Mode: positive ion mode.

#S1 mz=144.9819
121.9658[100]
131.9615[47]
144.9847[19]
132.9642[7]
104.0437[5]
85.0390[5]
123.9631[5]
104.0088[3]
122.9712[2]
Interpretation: Likely inorganic or metal-containing ion. (p = 0.80). Elutes at 9.9 min.

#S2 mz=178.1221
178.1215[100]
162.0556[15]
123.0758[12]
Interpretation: Best ion formula, uncertain: C11H16NO+. This scan alone may not settle the call. Elutes at 9.9 min.

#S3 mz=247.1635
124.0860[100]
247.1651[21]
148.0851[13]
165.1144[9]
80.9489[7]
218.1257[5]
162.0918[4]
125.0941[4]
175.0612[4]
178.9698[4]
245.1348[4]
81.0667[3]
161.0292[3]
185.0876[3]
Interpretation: Best ion formula, uncertain: C11H23N2O4+. This scan alone may not settle the call. Much of the strong signal is not assigned to this ion. Elutes at 9.9 min.

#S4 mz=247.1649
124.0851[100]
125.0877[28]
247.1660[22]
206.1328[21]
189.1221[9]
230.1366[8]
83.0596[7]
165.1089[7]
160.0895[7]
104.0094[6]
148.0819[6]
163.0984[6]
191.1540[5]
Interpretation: The ion is C12H19N6+. This scan alone may not settle the call. Much of the strong signal is not assigned to this ion. Elutes at 9.9 min.

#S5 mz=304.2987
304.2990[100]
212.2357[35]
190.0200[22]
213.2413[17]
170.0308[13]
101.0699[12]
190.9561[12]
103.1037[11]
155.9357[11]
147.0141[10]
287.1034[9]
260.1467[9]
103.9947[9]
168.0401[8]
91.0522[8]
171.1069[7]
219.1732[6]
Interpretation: The ion is C21H38N+. Elutes at 10.0 min.

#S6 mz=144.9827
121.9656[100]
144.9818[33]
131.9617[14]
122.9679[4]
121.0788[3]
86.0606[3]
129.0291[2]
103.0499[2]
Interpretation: Likely inorganic or metal-containing ion. (p = 0.80). Elutes at 10.0 min.

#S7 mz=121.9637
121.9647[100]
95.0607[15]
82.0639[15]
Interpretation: Likely inorganic or metal-containing ion. This scan alone may not settle the call. (p = 0.56). Elutes at 10.0 min.

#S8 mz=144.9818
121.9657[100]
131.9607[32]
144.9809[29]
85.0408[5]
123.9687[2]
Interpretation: Likely inorganic or metal-containing ion. (p = 0.80). Elutes at 10.1 min.

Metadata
Source: Homo sapiens
MS platform: maXis impact HD
Extract: 90% ethanol-water
Method: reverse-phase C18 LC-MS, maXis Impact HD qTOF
Material: stool (fecal swab)
Data set: American Gut Phase 1 - Metabolomics
